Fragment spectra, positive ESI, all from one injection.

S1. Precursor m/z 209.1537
57.070 (2%) (C4H9+ loss of C9H12O2); 84.960 (6%); 99.080 (1%) (C6H11O+ loss of C7H10O); 107.085 (1%) (C8H11+ loss of C5H10O2); 121.101 (1%) (C9H13+ loss of C4H8O2)
125.096 (1%) (C8H13O+ loss of C5H8O); 130.979 (1%); 135.081 (1%) (C9H11O+ loss of C4H10O); 144.980 (1%); 148.990 (1%)
149.096 (1%) (C10H13O+ loss of C3H8O); 151.075 (1%) (C9H11O2+ loss of C4H10); 153.091 (2%) (C9H13O2+ loss of C4H8); 158.973 (1%); 162.992 (1%)
176.983 (2%); 193.122 (5%) (C12H17O2+ loss of CH4); 194.130 (1%) (C12H18O2+•); 209.154 (100%) (C13H21O2+ (precursor))
Result: Ion C13H21O2+, likely [M+H]+ of C13H20O2; structure open. (p = 0.76). RT 12.2 min. CE 32.

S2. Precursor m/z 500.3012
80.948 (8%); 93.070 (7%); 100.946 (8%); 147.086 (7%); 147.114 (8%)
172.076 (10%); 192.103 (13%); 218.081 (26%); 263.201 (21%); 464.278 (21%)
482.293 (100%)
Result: Best ion formula, uncertain: C29H42NO6+. RT 12.3 min. CE 32.

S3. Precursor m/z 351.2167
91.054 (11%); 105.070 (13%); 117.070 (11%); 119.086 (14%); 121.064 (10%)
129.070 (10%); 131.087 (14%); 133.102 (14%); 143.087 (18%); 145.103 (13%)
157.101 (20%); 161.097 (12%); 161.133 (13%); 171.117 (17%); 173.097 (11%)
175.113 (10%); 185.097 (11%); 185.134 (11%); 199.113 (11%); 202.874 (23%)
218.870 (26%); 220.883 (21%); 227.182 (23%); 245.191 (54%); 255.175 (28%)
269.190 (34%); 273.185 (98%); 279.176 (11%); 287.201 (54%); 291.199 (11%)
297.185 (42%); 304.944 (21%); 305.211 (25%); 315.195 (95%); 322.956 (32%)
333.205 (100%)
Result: Losses from the precursor: 2 H2O to 315.195, CH2O2 to 305.211, 3 H2O to 297.185, CH2O2 + H2O to 287.201. Formula candidates: C20H31O5+ 0.92. The first would be C20H30O5 as [M+H]+. If C20H31O5+: main product ions: 333.205 C20H29O4+, 315.195 C20H27O3+, 305.211 C19H29O3+, 297.185 C20H25O2+, 287.201 C19H27O2+, 273.185 C18H25O2+, 269.190 C19H25O+, 255.175 C18H23O+, 185.097 C13H13O+, 175.113 C12H15O+, 171.117 C13H15+, 161.133 C12H17+, 161.097 C11H13O+, 157.101 C12H13+, 143.087 C11H11+, 133.102 C10H13+, 129.070 C10H9+, 121.064 C8H9O+, 119.086 C9H11+, 117.070 C9H9+, 105.070 C8H9+, 91.054 C7H7+. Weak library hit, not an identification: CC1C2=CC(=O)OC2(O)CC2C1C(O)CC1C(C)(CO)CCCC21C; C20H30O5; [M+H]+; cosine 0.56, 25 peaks. RT 12.3 min. CE 32.

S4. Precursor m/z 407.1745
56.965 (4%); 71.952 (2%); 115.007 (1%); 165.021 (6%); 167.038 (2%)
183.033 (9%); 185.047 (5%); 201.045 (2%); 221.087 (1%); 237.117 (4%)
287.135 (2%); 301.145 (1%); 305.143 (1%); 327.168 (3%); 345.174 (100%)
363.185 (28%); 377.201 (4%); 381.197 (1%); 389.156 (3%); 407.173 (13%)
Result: Losses from the precursor: CO2 to 363.185. Formula candidates: C19H27N4O4S+ 0.14. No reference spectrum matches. RT 12.3 min. CE 32.

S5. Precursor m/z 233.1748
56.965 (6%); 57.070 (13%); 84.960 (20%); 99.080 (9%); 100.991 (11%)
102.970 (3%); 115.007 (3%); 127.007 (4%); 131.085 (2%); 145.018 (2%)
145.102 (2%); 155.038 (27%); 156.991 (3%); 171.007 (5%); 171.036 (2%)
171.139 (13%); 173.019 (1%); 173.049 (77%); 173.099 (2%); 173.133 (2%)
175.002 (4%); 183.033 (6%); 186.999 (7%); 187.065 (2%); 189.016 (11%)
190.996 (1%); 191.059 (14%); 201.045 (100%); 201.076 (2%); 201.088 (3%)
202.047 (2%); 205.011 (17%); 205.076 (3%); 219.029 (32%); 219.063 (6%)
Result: Best ion formula, uncertain: C12H25O4+. The call may need more than this one scan. Much of the strong signal is not assigned to this ion. The spectrum may be mixed. RT 12.3 min. CE 32.

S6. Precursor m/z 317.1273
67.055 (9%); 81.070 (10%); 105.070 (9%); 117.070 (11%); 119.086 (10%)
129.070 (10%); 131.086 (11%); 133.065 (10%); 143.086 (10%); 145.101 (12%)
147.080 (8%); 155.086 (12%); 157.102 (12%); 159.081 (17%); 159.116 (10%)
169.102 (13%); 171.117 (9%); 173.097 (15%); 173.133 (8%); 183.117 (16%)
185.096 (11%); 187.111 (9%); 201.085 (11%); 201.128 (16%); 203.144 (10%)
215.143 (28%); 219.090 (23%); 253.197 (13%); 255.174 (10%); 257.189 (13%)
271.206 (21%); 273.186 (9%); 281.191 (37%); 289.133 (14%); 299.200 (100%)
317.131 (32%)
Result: Fragments with one fitting formula: 171.117 C13H15+, 169.102 C13H13+, 155.086 C12H11+, 145.101 C11H13+, 143.086 C11H11+, 131.086 C10H11+, 129.070 C10H9+, 119.086 C9H11+, 117.070 C9H9+, 105.070 C8H9+, 81.070 C6H9+, 67.055 C5H7+. No formula scored well. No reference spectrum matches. The spectrum may be mixed. RT 12.3 min. CE 32.

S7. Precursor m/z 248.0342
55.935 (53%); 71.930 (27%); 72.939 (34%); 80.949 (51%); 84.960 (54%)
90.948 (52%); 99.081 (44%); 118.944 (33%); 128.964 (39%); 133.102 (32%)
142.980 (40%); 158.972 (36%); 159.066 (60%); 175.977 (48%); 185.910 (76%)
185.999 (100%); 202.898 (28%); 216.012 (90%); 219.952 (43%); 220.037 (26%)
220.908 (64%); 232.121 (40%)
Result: Likely inorganic or metal-containing ion. (p = 0.80). RT 12.3 min. CE 32.

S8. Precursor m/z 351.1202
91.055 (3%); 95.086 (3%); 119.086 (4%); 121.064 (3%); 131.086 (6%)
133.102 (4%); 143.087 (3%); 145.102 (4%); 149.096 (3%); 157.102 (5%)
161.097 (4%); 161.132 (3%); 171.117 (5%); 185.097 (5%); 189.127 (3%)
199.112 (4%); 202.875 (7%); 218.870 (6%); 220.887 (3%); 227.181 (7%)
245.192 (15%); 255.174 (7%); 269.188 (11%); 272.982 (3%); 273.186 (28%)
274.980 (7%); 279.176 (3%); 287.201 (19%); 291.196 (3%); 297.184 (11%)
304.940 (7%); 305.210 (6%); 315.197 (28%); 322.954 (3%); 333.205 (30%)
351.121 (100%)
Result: Fragments with one fitting formula: 171.117 C13H15+, 149.096 C10H13O+, 145.102 C11H13+, 133.102 C10H13+, 131.086 C10H11+, 119.086 C9H11+, 95.086 C7H11+, 91.055 C7H7+. No formula scored well. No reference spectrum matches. The spectrum may be mixed. RT 12.3 min. CE 32.

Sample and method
Mass spectrometer: Thermo Q Exactive HF-X Orbitrap
Sample: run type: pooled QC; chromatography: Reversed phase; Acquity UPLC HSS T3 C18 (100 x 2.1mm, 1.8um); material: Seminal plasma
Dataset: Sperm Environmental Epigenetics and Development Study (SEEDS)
